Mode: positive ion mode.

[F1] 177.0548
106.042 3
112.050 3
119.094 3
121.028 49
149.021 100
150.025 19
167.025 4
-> Ion formula C10H9O3+; adduct and structure open. This scan alone may not settle the call. Some main peaks are unassigned, so the spectrum may be mixed. Observed at 5.4 min.

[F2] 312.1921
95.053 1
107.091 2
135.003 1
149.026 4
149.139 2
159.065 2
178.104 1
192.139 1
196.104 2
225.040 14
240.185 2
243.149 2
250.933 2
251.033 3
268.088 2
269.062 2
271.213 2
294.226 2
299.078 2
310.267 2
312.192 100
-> Ion formula C18H27NNaO2+; adduct and structure open. This ion alone may not settle the call. Observed at 5.7 min.

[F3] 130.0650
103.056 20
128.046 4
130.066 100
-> Tentative composition C9H8N+. This scan alone may not settle the call. Observed at 5.9 min.

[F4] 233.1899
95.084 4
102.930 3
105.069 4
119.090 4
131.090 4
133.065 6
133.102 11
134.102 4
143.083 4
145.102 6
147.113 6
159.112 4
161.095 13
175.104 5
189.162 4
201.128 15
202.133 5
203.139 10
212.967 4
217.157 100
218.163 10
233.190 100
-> C16H25O+; most likely C16H24O as [M+H]+. No structure assigned. This scan alone may not settle the call. Observed at 6.2 min.
Assigned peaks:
  133.065 = C9H9O+
  145.102 = C11H13+
  161.095 = C11H13O+
  217.157 = C15H21O+
  233.190 = precursor

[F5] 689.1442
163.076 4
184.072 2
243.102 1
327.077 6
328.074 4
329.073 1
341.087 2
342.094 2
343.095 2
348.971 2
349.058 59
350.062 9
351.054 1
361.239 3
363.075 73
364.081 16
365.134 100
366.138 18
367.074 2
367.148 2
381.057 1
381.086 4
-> Tentative formulas, best first: C28H34O18P+ 0.20. Observed at 6.2 min.

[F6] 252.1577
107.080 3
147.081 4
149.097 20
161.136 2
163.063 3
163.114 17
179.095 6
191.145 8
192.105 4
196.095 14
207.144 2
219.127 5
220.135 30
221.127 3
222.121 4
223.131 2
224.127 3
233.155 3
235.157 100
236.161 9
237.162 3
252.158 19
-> Mass differences fit C4H8 to 196.095. Observed at 6.5 min.

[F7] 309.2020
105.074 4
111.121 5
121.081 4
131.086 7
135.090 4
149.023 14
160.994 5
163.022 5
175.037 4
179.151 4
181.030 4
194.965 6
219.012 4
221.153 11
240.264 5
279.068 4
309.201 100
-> Tentative composition C16H30NaO4+. This scan alone may not settle the call. Observed at 6.7 min.

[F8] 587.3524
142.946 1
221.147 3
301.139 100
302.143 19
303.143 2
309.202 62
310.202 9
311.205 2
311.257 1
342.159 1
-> Tentative formulas, best first: C29H51N2O10+ 0.11. Observed at 6.7 min.

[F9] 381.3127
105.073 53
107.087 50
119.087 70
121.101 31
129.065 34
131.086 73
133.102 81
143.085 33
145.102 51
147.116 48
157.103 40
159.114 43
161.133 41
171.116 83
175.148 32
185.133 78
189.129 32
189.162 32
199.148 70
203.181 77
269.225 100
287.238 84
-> Tentative composition C27H41O+. This ion alone may not settle the call. Observed at 6.9 min.
Assigned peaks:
  121.101 = C9H13+
  131.086 = C10H11+
  143.085 = C11H11+
  145.102 = C11H13+
  147.116 = C11H15+
  161.133 = C12H17+
  171.116 = C13H15+
  175.148 = C13H19+
  185.133 = C14H17+
  189.162 = C14H21+
  199.148 = C15H19+
  269.225 = C20H29+
  287.238 = C20H31O+

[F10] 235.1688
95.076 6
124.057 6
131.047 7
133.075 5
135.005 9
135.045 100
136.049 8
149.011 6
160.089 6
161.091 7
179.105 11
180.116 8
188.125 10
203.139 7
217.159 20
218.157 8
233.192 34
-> C15H23O2+; most likely C15H22O2 as [M+H]+. No structure assigned. Observed at 7.0 min.

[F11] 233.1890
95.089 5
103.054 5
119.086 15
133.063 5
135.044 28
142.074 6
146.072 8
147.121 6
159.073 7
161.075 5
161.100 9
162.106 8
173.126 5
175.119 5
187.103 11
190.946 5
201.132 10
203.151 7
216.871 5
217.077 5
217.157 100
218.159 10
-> Fragments with one fitting formula: 119.086 C9H11+. Tentative formulas, best first: C16H25O+ 0.20. Observed at 7.0 min.

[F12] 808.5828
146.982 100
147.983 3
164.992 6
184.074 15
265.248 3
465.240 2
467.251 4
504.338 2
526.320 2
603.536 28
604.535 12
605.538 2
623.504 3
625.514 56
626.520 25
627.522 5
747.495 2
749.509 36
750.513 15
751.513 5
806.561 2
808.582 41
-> C44H84NNaO8P+; most likely C44H84NO8P as [M+Na]+. No structure assigned. Observed at 7.6 min.
Assigned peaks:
  146.982 = C2H5NaO4P+
  164.992 = C2H7NaO5P+
  467.251 = C23H41NaO6P+
  749.509 = C41H75NaO8P+
  808.582 = precursor

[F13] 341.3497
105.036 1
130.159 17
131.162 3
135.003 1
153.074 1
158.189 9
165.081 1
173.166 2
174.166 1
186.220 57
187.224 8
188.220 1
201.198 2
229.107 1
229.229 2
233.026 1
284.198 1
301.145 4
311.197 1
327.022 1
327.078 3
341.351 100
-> Tentative composition C21H45N2O+. Class: Organic carbonic acids and derivatives. This scan alone may not settle the call. Observed at 7.8 min.
Possible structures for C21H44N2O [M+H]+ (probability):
  1-dodecyl-3-octylurea, CCCCCCCCCCCCNC(=O)NCCCCCCCC 16%
  none of these 84%
Assigned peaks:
  130.159 = C8H20N+
  158.189 = C10H24N+
  173.166 = C9H21N2O+
  186.220 = C12H28N+
  229.229 = C13H29N2O+
  341.351 = precursor

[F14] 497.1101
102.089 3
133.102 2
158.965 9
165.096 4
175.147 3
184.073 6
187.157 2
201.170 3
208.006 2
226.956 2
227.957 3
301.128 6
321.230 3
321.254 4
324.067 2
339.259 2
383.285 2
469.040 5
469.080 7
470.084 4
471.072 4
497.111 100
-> Mass differences fit C2H4 to 469.080. Fragments with one fitting formula: 133.102 C10H13+. Observed at 8.0 min.

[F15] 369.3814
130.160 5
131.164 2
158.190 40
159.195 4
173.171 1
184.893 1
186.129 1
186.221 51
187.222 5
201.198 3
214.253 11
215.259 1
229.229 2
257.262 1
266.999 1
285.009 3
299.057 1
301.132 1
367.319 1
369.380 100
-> [M+H]+ of C23H48N2O; probably 1-decyl-3-dodecylurea, CCCCCCCCCCCCNC(=O)NCCCCCCCCCC or a near isomer. Class: Organic carbonic acids and derivatives. Observed at 8.3 min.
Possible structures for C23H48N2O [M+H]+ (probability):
  1-decyl-3-dodecylurea, CCCCCCCCCCCCNC(=O)NCCCCCCCCCC 77%
  none of these 23%
Assigned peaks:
  130.160 = C8H20N+
  158.190 = C10H24N+
  186.221 = C12H28N+
  214.253 = C14H32N+
  369.380 = precursor

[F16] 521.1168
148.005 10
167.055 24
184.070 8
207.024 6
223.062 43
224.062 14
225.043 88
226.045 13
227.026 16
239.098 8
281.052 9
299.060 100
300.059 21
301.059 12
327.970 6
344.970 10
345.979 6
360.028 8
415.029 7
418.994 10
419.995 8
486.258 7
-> Likely siloxane background ion. Observed at 8.4 min.

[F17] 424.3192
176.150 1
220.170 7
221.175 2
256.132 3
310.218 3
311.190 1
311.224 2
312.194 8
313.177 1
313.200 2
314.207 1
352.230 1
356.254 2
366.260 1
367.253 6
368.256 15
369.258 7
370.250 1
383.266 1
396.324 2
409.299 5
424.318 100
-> C28H42NO2+; most likely C28H41NO2 as [M+H]+. No structure assigned. Observed at 8.4 min.
Possible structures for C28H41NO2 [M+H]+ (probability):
  CC(C)(C)C1=CC(=Nc2cc(C(C)(C)C)c(O)c(C(C)(C)C)c2)C=C(C(C)(C)C)C1=O 39%
  CC(C)(C)C1=CC(=Nc2cc(C(C)(C)C)c(O)c(C(C)(C)C)c2)C(=O)C(C(C)(C)C)=C1 7%
  CC(C)(C)C1=CC(=O)C=C(C(C)(C)C)C1=Nc1cc(C(C)(C)C)c(O)c(C(C)(C)C)c1 4%
  CC(C)(C)C1=CC(=Nc2cc(C(C)(C)C)cc(C(C)(C)C)c2O)C(=O)C(C(C)(C)C)=C1 3%
  none of these 47%
Assigned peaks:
  220.170 = C14H22NO+
  256.132 = C16H18NO2+
  310.218 = C21H28NO+
  312.194 = C20H26NO2+
  352.230 = C23H30NO2+
  368.256 = C24H34NO2+
  396.324 = C27H42NO+
  424.318 = precursor

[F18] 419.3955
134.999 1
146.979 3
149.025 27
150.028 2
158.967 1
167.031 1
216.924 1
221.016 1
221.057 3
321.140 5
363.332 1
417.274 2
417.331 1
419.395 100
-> Ion formula C25H52N2NaO+; adduct and structure open. This ion alone may not settle the call. Observed at 8.7 min.

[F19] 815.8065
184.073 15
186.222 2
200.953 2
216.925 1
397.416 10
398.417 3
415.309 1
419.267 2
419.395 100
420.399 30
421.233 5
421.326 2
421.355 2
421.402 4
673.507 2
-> Tentative composition C50H104N4NaO2+. This ion alone may not settle the call. Observed at 8.7 min.
Assigned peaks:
  397.416 = C25H53N2O+
  419.395 = C25H52N2NaO+

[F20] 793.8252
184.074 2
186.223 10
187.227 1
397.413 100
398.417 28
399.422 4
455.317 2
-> Tentative composition C50H105N4O2+. Observed at 8.7 min.
Assigned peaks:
  186.223 = C12H28N+
  397.413 = C25H53N2O+

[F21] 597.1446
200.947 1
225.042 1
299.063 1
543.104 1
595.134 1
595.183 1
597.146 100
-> Likely siloxane background ion. This scan alone may not settle the call. Observed at 8.9 min.

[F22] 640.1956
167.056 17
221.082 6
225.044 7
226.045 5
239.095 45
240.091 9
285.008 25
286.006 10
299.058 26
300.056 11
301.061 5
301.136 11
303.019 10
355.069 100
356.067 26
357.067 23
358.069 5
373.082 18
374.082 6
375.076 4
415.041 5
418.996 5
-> Likely siloxane background ion. Observed at 8.9 min.

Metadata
Source given for the study: animalia
Mass spectrometer: maXis
Preparation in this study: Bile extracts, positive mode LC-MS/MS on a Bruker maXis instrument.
Method: positive mode LC-MS/MS, maXis
Material: bile
Dataset: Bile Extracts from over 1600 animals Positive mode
